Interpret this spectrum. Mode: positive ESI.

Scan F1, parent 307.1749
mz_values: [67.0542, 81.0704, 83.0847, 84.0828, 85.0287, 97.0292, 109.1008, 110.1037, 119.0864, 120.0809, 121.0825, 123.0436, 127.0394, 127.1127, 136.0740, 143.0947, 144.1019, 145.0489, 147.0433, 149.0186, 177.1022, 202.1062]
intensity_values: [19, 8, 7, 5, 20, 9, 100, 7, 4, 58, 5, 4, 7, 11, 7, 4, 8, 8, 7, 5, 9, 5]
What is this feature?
By mass alone: 144.1019 C7H14NO2+, 120.0809 C8H10N+, 109.1008 C8H13+, 85.0287 C4H5O2+, 67.0542 C5H7+. Possible markers: 120.0809 (phenylalanine immonium). Eluted at 2.9 min.

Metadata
Source given for the study: food metagenome
MS platform: maXis
Preparation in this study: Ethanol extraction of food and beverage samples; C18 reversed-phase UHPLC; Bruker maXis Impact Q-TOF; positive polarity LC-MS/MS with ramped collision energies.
Material: food and beverage
Method: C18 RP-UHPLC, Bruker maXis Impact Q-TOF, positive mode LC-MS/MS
Extract: ethanol
Dataset: Global Foodomics dataset 3500
Tags: food
Repository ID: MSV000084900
